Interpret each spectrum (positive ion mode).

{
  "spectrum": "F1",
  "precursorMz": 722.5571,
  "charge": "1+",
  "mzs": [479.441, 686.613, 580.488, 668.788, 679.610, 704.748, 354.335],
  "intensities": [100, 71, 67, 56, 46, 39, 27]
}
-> Ion formula probably C39H79NO8P+. What was isolated is the M+2 isotope of that ion. Retention time: 57.9 min.

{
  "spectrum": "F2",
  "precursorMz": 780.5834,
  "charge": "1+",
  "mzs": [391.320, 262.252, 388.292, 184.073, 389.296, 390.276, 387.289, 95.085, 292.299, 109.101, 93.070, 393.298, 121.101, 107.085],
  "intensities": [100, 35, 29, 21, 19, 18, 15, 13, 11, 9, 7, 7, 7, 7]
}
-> Small ions: 121.101 C9H13+, 109.101 C8H13+, 107.085 C8H11+, 95.085 C7H11+, 93.070 C7H9+. No formula scored well. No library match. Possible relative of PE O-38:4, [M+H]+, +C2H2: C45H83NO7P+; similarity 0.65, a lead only. Retention time: 58.6 min.

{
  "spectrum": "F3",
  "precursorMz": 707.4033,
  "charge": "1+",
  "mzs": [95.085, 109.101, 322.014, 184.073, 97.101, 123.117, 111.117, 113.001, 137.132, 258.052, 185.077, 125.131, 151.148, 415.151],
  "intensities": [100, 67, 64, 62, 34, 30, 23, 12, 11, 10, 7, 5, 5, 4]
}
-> Small ions: 137.132 C10H17+, 123.117 C9H15+, 111.117 C8H15+, 109.101 C8H13+, 97.101 C7H13+, 95.085 C7H11+. No formula scored well. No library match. Retention time: 57.9 min.

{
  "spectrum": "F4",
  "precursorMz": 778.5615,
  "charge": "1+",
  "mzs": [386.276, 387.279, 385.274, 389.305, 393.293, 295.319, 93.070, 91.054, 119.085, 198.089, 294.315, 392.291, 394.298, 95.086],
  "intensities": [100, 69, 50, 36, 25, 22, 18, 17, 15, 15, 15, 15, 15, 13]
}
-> Small ions: 119.085 C9H11+, 95.086 C7H11+, 93.070 C7H9+, 91.054 C7H7+. Possible markers: 91.054 (benzyl or tropylium). No formula scored well. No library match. Retention time: 57.0 min.

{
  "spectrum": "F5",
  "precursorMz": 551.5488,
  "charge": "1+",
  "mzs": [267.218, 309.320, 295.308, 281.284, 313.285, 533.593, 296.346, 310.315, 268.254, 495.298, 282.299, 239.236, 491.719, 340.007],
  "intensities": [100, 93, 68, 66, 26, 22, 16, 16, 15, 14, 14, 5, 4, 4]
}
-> The ion is C35H71N2O2+. This scan alone may not settle the call. Retention time: 58.1 min.

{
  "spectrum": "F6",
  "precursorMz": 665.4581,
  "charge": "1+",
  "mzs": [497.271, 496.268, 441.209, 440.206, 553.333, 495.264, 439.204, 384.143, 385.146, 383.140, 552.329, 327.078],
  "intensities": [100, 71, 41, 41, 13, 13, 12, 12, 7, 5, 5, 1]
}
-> Ion formula probably C42H64O4P+. What was isolated is the M+2 isotope of that ion. Retention time: 58.3 min.

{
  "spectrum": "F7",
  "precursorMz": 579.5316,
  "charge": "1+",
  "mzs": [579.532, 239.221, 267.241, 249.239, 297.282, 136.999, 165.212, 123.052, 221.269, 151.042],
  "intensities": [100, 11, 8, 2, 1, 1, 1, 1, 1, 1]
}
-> The ion is C37H71O4+. This scan alone may not settle the call. Retention time: 57.9 min.

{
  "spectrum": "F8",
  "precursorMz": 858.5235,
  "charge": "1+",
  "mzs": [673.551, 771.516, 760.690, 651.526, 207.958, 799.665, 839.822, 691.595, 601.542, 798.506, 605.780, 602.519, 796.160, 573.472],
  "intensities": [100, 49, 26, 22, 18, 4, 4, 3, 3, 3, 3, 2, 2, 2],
  "assignment": ["C44H74NaO3+", "", "", "", "", "", "", "", "", "", "", "", "", ""]
}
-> Likely formula C46H78NO10P ([M+Na]+, ion C46H78NNaO10P+). Likely class: Glycerophospholipids. This scan alone may not settle the call. Retention time: 59.1 min.

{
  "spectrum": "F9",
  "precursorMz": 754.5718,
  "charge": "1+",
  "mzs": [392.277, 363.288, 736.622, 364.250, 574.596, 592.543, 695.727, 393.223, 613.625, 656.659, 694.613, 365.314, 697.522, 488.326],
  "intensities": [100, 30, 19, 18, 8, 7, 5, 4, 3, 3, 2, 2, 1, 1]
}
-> Ion formula probably C43H81NO7P+. Retention time: 58.9 min.

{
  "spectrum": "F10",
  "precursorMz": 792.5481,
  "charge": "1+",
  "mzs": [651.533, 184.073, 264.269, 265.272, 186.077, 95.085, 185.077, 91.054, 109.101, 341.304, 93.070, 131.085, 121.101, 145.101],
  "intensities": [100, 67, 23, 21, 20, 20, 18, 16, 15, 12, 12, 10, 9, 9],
  "assignment": ["C43H71O4+", "C5H15NO4P+", "C18H34N+", "", "", "C7H11+", "", "C7H7+", "C8H13+", "C21H41O3+", "C7H9+", "C10H11+", "C9H13+", "C11H13+"]
}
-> The ion is C45H79NO8P+. Likely class: Glycerophospholipids. This scan alone may not settle the call. Retention time: 58.5 min.

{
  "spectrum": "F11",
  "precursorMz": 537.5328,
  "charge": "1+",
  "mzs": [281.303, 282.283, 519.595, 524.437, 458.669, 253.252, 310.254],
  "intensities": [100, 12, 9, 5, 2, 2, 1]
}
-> The ion is C34H69N2O2+. This scan alone may not settle the call. Some main peaks are unassigned, so the spectrum may be mixed. Retention time: 57.0 min.

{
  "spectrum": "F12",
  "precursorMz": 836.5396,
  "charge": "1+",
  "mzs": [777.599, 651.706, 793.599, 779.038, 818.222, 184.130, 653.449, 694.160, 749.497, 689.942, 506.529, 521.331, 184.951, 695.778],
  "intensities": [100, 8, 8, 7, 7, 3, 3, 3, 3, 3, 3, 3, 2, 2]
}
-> Ion formula probably C46H79NO10P+. This scan alone may not settle the call. Retention time: 58.0 min.

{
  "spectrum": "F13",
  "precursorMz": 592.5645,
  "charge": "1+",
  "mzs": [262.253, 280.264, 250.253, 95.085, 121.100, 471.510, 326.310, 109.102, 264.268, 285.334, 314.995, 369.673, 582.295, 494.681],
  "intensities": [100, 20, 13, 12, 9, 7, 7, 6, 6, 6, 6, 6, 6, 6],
  "assignment": ["C18H32N+", "C18H34NO+", "C17H32N+", "C7H11+", "C9H13+", "", "", "C8H13+", "C18H34N+", "", "", "", "", ""]
}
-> Ion formula probably C38H74NO3+. This scan alone may not settle the call. Retention time: 59.1 min.
Candidates for C38H73NO3 [M+H]+, with the chance of each: 3-(octadecylcarbamoyl)nonadec-5-enoic acid, CCCCCCCCCCCCCC=CCC(CC(=O)O)C(=O)NCCCCCCCCCCCCCCCCCC (23%) | other (77%)

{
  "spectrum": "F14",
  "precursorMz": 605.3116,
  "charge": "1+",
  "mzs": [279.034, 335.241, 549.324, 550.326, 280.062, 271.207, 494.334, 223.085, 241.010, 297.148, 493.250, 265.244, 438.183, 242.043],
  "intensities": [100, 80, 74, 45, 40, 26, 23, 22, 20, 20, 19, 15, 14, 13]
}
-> The ion is C33H51O6P2+. This scan alone may not settle the call. Retention time: 57.1 min.

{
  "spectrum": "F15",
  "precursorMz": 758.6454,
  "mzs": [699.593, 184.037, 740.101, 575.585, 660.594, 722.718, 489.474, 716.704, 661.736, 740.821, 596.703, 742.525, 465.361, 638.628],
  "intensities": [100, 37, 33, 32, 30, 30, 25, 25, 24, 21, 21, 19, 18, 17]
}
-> The ion is C44H88NO8+. This scan alone may not settle the call. Retention time: 59.1 min.

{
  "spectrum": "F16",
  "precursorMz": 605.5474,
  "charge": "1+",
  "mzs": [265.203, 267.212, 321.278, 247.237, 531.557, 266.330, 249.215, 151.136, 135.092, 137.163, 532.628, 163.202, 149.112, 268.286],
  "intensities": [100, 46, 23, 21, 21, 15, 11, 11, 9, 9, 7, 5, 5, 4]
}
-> The ion is C39H73O4+. This scan alone may not settle the call. Retention time: 58.2 min.

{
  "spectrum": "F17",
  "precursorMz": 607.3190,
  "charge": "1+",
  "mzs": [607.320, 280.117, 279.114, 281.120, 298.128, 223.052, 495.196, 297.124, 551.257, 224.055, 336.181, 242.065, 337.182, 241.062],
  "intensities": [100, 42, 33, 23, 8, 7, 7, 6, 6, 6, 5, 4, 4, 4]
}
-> Ion formula probably C33H51O6P2+. What was isolated is the M+2 isotope of that ion. Retention time: 57.3 min.

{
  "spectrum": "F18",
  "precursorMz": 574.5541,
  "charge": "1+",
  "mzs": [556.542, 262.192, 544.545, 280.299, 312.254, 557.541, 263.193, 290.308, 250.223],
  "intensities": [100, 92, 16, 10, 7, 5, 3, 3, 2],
  "assignment": ["C38H70NO+", "C17H26O2+•", "C37H70NO+", "C19H38N+", "", "", "", "", ""]
}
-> The ion is C38H72NO2+. This scan alone may not settle the call. Retention time: 59.1 min.

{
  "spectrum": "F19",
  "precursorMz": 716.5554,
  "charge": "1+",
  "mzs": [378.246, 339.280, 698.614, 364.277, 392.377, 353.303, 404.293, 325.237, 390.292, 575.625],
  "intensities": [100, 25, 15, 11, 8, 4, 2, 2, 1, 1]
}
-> Likely formula C40H78NO7P ([M+H]+, ion C40H79NO7P+). Likely class: Glycerophospholipids. This scan alone may not settle the call. Retention time: 58.5 min.

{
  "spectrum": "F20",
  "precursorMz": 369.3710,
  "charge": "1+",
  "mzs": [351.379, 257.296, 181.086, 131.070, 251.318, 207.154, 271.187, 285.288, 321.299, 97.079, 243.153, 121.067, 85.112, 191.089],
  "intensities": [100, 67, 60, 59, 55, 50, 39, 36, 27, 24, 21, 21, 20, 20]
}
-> Ion formula probably C24H49O2+. This scan alone may not settle the call. Some main peaks are unassigned, so the spectrum may be mixed. Retention time: 57.6 min.

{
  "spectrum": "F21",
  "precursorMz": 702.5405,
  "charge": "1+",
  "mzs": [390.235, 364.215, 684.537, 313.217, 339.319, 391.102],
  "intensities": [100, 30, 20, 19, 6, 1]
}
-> The ion is C39H77NO7P+. This scan alone may not settle the call. Some main peaks are unassigned, so the spectrum may be mixed. Retention time: 57.0 min.

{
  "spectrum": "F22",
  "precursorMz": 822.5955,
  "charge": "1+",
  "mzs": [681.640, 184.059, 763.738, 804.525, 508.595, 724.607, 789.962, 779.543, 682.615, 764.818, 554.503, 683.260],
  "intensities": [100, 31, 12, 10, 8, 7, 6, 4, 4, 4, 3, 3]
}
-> Ion formula probably C47H85NO8P+. This scan alone may not settle the call. Retention time: 58.7 min.

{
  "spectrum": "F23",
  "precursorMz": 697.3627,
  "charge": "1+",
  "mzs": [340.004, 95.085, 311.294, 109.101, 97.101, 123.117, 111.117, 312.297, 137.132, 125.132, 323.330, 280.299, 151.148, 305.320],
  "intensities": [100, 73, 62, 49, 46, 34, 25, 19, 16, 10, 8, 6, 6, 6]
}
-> Small ions: 151.148 C11H19+, 137.132 C10H17+, 125.132 C9H17+, 123.117 C9H15+, 111.117 C8H15+, 109.101 C8H13+, 97.101 C7H13+, 95.085 C7H11+. No formula scored well. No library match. Retention time: 58.8 min.

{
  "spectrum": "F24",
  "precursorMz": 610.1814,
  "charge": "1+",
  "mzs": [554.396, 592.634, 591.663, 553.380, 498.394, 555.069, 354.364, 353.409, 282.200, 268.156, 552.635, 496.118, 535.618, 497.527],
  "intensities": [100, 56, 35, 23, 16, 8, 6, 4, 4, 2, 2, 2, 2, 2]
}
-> Likely siloxane background ion. This scan alone may not settle the call. Retention time: 58.4 min.

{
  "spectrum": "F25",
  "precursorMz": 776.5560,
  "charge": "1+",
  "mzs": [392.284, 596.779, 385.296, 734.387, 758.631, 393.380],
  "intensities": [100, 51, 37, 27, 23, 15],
  "assignment": ["", "", "C25H39NO2+•", "", "", ""]
}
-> Ion formula probably C45H79NO7P+. Likely class: Glycerophospholipids. Retention time: 57.5 min.

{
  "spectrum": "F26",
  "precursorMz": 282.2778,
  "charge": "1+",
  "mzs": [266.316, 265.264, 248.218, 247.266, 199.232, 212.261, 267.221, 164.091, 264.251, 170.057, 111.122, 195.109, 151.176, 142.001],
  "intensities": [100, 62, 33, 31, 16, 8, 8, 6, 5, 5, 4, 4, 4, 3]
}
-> Ion formula probably C18H36NO+. Some main peaks are unassigned, so the spectrum may be mixed. Retention time: 57.6 min.

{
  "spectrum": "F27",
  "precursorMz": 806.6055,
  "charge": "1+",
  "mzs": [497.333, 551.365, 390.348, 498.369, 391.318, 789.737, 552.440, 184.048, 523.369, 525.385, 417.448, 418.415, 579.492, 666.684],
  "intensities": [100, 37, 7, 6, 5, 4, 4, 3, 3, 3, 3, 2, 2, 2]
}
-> Ion formula probably C47H85NO7P+. This scan alone may not settle the call. Retention time: 59.2 min.

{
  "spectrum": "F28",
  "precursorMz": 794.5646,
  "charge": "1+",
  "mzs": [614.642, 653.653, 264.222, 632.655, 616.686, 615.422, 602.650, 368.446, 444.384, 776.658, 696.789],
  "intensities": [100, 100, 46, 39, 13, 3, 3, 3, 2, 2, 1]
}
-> Ion formula probably C45H81NO8P+. This scan alone may not settle the call. Some main peaks are unassigned, so the spectrum may be mixed. Retention time: 57.5 min.

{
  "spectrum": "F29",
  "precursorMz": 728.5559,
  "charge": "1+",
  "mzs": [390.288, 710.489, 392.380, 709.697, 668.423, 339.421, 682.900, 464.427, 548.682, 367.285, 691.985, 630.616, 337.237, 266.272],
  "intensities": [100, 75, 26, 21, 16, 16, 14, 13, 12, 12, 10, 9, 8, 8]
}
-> Ion formula probably C41H79NO7P+. This scan alone may not settle the call. Retention time: 58.6 min.

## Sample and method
Sample origin: Mus musculus
Acquired on: LTQ Orbitrap Velos
Preparation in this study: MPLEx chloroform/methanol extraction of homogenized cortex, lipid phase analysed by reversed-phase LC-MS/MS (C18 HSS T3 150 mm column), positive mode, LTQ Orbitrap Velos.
Sample metadata: strain: C57BL/6J; material: brain cortex; time: 1 days; treatment: West Nile virus E218A mutant; method: LC-MS/MS lipidomics, positive mode, C18 150 mm; extract: MPLEx chloroform/methanol, lipid phase
Title: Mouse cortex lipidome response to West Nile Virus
